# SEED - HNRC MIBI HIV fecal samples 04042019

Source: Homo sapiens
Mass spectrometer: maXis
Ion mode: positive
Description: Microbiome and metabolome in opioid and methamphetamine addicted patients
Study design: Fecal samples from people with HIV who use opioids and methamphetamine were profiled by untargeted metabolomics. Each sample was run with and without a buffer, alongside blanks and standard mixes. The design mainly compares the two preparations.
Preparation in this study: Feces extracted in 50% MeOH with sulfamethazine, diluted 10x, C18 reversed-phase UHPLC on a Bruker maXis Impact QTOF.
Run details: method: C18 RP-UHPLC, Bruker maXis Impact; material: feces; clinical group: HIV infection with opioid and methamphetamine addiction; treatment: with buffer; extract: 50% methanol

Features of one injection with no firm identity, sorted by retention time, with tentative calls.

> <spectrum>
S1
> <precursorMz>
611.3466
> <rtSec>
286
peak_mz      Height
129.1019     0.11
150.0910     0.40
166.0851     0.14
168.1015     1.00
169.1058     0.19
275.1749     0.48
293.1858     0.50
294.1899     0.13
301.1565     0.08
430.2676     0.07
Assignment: Ion C33H47N4O7+, likely [M+H]+ of C33H46N4O7; structure open. Likely class: Tetrapyrroles and derivatives. Estimated probability 0.82.
Annotated peaks: 129.1019 = C6H13N2O+ | 150.0910 = C9H12NO+ | 166.0851 = C9H12NO2+ | 168.1015 = C9H14NO2+ | 275.1749 = C16H23N2O2+ | 293.1858 = C16H25N2O3+ | 301.1565 = C22H21O+ | 430.2676 = C24H36N3O4+

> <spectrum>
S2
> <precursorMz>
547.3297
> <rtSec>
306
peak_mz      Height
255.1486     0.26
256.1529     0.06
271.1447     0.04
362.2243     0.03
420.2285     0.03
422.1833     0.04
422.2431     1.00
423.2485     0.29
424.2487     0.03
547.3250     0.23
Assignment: Ion C32H43N4O4+, likely [M+H]+ of C32H42N4O4; structure open. Likely class: Tetrapyrroles and derivatives. Estimated probability 0.80.
Annotated peaks: 255.1486 = C16H19N2O+ | 547.3250 = C32H43N4O4+ precursor

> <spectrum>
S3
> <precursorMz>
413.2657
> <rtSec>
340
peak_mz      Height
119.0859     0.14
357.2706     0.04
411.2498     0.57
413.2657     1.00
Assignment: Best ion formula, uncertain: C24H38NaO4+.

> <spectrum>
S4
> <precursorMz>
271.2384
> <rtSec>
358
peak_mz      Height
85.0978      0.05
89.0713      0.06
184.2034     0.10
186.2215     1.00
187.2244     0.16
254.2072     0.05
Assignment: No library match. Candidate ion formulas, none certain: C15H31N2O2+ (score 0.33, explains 52%). By mass alone: 89.0713 C3H9N2O+.

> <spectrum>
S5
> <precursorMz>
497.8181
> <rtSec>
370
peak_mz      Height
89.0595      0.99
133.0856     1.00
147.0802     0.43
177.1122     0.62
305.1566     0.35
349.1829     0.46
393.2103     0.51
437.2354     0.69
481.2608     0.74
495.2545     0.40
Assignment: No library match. No confident formula. By mass alone: 89.0595 C4H9O2+. Possible markers: 89.0595 (polyethylene glycol unit).

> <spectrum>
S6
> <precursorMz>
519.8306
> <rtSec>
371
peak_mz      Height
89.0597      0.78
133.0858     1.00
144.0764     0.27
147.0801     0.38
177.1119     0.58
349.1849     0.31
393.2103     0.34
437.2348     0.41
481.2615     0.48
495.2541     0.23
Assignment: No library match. No confident formula. By mass alone: 89.0597 C4H9O2+. Possible markers: 89.0597 (polyethylene glycol unit).

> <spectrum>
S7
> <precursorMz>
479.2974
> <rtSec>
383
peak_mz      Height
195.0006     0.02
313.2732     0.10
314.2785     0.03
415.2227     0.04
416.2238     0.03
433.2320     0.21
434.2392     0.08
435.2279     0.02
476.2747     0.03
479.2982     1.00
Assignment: Ion formula C25H44NaO7+; adduct and structure open. Another ion of the same compound would help confirm this.

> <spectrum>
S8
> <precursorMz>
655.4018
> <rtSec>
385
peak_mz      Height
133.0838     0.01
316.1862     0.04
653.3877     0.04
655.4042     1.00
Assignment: Ion formula C33H60NaO11+; adduct and structure open. Another ion of the same compound would help confirm this.

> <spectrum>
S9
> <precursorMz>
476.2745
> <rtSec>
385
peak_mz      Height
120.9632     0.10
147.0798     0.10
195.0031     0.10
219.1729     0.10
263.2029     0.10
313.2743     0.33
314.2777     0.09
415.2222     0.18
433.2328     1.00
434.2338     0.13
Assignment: Tentatively the lipid LPE 16:0 (C21H44NO7P, [M+Na]+). Estimated probability 0.59.
Annotated peaks: 147.0798 = C10H11O+ | 313.2743 = C19H37O3+ | 415.2222 = C19H37NaO6P+ (loss of C2H7NO) | 433.2328 = C19H39NaO7P+ (loss of C2H5N)

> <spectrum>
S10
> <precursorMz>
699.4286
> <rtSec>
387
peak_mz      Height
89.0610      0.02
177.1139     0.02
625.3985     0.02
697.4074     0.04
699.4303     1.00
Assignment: Ion formula C35H64NaO12+; adduct and structure open. Another ion of the same compound would help confirm this.

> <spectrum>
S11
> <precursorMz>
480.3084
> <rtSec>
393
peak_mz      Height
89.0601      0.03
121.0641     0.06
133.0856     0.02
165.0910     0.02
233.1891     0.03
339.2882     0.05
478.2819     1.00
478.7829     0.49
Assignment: Best ion formula, uncertain: C23H47NO7P+. Much of the strong signal is not assigned to this ion.

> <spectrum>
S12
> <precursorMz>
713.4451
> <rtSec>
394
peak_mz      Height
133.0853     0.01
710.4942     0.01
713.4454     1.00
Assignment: Ion C36H66NaO12+, likely [M+Na]+ of C36H66O12; structure open. Another ion of the same compound would help confirm this. Estimated probability 0.91.
Annotated peaks: 133.0853 = C6H13O3+ | 713.4454 = C36H66NaO12+ precursor

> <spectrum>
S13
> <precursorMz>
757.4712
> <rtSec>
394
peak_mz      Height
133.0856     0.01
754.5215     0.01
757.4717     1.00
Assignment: Ion C38H70NaO13+, likely [M+Na]+ of C38H70O13; structure open. Another ion of the same compound would help confirm this. Estimated probability 0.92.
Annotated peaks: 133.0856 = C6H13O3+ | 757.4717 = C38H70NaO13+ precursor

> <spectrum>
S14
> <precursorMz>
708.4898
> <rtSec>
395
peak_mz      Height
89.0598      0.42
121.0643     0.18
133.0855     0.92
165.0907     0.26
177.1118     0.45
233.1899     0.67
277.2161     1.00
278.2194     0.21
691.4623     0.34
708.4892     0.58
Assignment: Ion C36H70NO12+, likely [M+NH4]+ of C36H66O12; structure open. Estimated probability 0.87.
Possible structures for C36H66O12 [M+NH4]+ (probability): Octoxynol-11, CC(C)(C)CC(C)(C)c1ccc(OCCOCCOCCOCCOCCOCCOCCOCCOCCOCCOCCO)cc1 (0.41) | CCCCCCCCc1ccc(OCCOCCOCCOCCOCCOCCOCCOCCOCCOCCOCCO)cc1 (0.20) | not listed (0.39)
Annotated peaks: 89.0598 = C4H9O2+ | 121.0643 = C8H9O+ | 133.0855 = C6H13O3+ | 165.0907 = C10H13O2+ | 177.1118 = C8H17O4+ | 233.1899 = C16H25O+ | 277.2161 = C18H29O2+ | 691.4623 = C36H67O12+ (loss of NH3) | 708.4892 = C36H70NO12+ precursor

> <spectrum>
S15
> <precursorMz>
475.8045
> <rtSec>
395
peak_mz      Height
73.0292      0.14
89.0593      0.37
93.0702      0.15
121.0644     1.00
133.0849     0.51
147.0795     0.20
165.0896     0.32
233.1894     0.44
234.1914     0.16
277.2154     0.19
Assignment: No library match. No confident formula. By mass alone: 93.0702 C7H9+, 89.0593 C4H9O2+, 73.0292 C3H5O2+. Possible markers: 89.0593 (polyethylene glycol unit).

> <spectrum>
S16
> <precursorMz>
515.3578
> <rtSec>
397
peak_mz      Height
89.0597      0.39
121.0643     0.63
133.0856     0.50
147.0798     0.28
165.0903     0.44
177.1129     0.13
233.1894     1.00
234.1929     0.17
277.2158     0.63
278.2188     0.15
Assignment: [M+H]+ of C28H50O8; best candidate, uncertain: CC(C)(C)CC(C)(C)c1ccc(OCCOCCOCCOCCOCCOCCOCCO)cc1. Likely class: Benzene and substituted derivatives. Estimated probability 0.65.
Possible structures for C28H50O8 [M+H]+ (probability): CC(C)(C)CC(C)(C)c1ccc(OCCOCCOCCOCCOCCOCCOCCO)cc1 (0.65) | CCCCCCCCc1ccc(OCCOCCOCCOCCOCCOCCOCCO)cc1 (0.03) | not listed (0.32)
Annotated peaks: 121.0643 = C8H9O+ | 147.0798 = C10H11O+ | 165.0903 = C10H13O2+ | 233.1894 = C16H25O+ | 277.2158 = C18H29O2+

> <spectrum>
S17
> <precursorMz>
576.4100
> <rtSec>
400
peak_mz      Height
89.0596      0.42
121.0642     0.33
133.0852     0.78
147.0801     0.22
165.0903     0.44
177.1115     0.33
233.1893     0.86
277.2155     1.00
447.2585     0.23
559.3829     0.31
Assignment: [M+NH4]+ of C30H54O9; best candidate, uncertain: Anapoe-X-114, CC(C)(C)CC(C)(C)c1ccc(OCCOCCOCCOCCOCCOCCOCCOCCO)cc1. Estimated probability 0.59.
Possible structures for C30H54O9 [M+NH4]+ (probability): Anapoe-X-114, CC(C)(C)CC(C)(C)c1ccc(OCCOCCOCCOCCOCCOCCOCCOCCO)cc1 (0.59) | not listed (0.41)
Annotated peaks: 89.0596 = C4H9O2+ | 121.0642 = C8H9O+ | 133.0852 = C6H13O3+ | 147.0801 = C10H11O+ | 165.0903 = C10H13O2+ | 177.1115 = C8H17O4+ | 233.1893 = C16H25O+ | 277.2155 = C18H29O2+ | 447.2585 = C22H39O9+ | 559.3829 = C30H55O9+ (loss of NH3)

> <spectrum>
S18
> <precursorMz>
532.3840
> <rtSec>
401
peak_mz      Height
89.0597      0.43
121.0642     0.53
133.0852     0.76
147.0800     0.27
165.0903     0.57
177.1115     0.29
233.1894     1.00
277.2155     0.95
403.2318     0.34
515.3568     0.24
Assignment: Likely CC(C)(C)CC(C)(C)c1ccc(OCCOCCOCCOCCOCCOCCOCCO)cc1 (C28H50O8, [M+NH4]+). Likely class: Benzene and substituted derivatives. Estimated probability 0.76.
Possible structures for C28H50O8 [M+NH4]+ (probability): CC(C)(C)CC(C)(C)c1ccc(OCCOCCOCCOCCOCCOCCOCCO)cc1 (0.76) | not listed (0.24)
Annotated peaks: 121.0642 = C8H9O+ | 147.0800 = C10H11O+ | 165.0903 = C10H13O2+ | 233.1894 = C16H25O+ | 277.2155 = C18H29O2+ | 403.2318 = C20H35O8+ | 515.3568 = C28H51O8+ (loss of NH3)

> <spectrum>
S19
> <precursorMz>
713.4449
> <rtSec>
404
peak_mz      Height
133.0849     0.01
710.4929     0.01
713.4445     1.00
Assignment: Ion C36H66NaO12+, likely [M+Na]+ of C36H66O12; structure open. Another ion of the same compound would help confirm this. Estimated probability 0.91.
Annotated peaks: 133.0849 = C6H13O3+ | 713.4445 = C36H66NaO12+ precursor

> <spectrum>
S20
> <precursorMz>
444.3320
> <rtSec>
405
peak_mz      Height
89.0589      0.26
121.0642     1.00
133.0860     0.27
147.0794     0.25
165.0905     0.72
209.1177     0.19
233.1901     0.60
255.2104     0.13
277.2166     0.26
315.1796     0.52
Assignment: [M+NH4]+ of C24H42O6; best candidate, uncertain: CC(C)(C)CC(C)(C)c1ccc(OCCOCCOCCOCCOCCO)cc1. Likely class: Benzene and substituted derivatives. Estimated probability 0.65.
Possible structures for C24H42O6 [M+NH4]+ (probability): CC(C)(C)CC(C)(C)c1ccc(OCCOCCOCCOCCOCCO)cc1 (0.65) | CCCCCC(C)(C)c1ccc(OCCOCCOCCOCCOCCO)cc1 (0.04) | not listed (0.31)
Annotated peaks: 121.0642 = C8H9O+ | 147.0794 = C10H11O+ | 165.0905 = C10H13O2+ | 209.1177 = C12H17O3+ | 233.1901 = C16H25O+ | 315.1796 = C16H27O6+

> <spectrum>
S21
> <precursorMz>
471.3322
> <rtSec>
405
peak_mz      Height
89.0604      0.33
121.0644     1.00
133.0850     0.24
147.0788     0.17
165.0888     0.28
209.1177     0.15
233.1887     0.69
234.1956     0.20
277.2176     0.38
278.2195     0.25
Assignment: [M+H]+ of C26H46O7; best candidate, uncertain: CC(C)(C)CC(C)(C)c1ccc(OCCOCCOCCOCCOCCOCCO)cc1. Likely class: Benzene and substituted derivatives. Estimated probability 0.62.
Possible structures for C26H46O7 [M+H]+ (probability): CC(C)(C)CC(C)(C)c1ccc(OCCOCCOCCOCCOCCOCCO)cc1 (0.62) | not listed (0.38)
Annotated peaks: 121.0644 = C8H9O+ | 147.0788 = C10H11O+ | 209.1177 = C12H17O3+ | 233.1887 = C16H25O+ | 277.2176 = C18H29O2+

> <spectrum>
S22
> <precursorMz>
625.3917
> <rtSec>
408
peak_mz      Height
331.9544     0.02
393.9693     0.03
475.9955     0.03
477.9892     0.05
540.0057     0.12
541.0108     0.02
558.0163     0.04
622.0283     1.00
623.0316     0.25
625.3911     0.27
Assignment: Ion formula C32H58NaO10+; adduct and structure open. Another ion of the same compound would help confirm this. Much of the strong signal is not assigned to this ion.

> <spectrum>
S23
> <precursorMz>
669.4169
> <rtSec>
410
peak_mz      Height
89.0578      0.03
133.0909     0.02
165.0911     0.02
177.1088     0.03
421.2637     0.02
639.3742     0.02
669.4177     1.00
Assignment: Ion formula C34H62NaO11+; adduct and structure open. Another ion of the same compound would help confirm this.

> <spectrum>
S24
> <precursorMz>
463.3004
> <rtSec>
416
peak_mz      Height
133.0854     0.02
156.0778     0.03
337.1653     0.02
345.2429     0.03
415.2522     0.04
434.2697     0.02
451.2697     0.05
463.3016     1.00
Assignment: Best ion formula, uncertain: C25H44NaO6+. Another ion of the same compound would help confirm this.

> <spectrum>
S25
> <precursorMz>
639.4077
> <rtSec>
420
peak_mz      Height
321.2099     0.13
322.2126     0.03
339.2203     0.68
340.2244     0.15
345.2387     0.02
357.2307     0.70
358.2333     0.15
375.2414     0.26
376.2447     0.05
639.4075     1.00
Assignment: Ion formula C33H60NaO10+; adduct and structure open. Another ion of the same compound would help confirm this.

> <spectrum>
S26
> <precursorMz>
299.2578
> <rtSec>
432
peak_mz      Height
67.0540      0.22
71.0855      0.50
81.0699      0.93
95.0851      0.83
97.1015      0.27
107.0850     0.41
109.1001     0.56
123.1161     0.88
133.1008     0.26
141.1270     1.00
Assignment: [M+H]+ of C18H34O3; best candidate, uncertain: 10-Oxooctadecanoic acid, CCCCCCCCC(=O)CCCCCCCCC(=O)O. Likely class: Fatty Acyls. Estimated probability 0.65.
Possible structures for C18H34O3 [M+H]+ (probability): 10-Oxooctadecanoic acid, CCCCCCCCC(=O)CCCCCCCCC(=O)O (0.65) | not listed (0.35)
Annotated peaks: 67.0540 = C5H7+ | 71.0855 = C5H11+ | 81.0699 = C6H9+ | 95.0851 = C7H11+ | 97.1015 = C7H13+ | 107.0850 = C8H11+ | 109.1001 = C8H13+ | 123.1161 = C9H15+ | 133.1008 = C10H13+ | 141.1270 = C9H17O+

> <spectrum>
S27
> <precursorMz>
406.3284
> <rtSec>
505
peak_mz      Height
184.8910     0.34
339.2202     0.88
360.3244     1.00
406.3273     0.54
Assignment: Best ion formula, uncertain: C25H44NO3+. This scan alone may not settle the call.

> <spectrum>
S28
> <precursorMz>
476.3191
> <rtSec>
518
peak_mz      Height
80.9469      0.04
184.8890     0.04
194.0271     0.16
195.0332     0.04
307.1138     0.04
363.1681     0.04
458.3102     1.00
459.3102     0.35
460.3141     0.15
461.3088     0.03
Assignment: Best ion formula, uncertain: C28H46NO3S+. Estimated probability 0.53.
Annotated peaks: 194.0271 = C9H8NO2S+ | 458.3102 = C28H44NO2S+ (loss of H2O)

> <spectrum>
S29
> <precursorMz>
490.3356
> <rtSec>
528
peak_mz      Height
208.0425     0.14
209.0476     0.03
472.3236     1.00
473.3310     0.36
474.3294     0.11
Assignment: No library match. Candidate ion formulas, none certain: C23H49NNaO8+ (score 0.56, explains 83%); C29H48NO3S+ (score 0.25, explains 83%). Top candidate: [M+Na]+ of C23H49NO8. Assuming C23H49NNaO8+: fragments: 472.3236 C23H47NNaO7+, 208.0425 C4H11NNaO7+. Losses from the precursor: H2O to 472.3236.

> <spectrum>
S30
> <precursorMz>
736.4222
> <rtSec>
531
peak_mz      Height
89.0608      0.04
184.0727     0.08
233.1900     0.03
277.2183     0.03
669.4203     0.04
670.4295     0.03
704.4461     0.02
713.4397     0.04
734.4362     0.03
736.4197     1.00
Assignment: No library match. No confident formula. By mass alone: 89.0608 C4H9O2+. Possible markers: 89.0608 (polyethylene glycol unit).
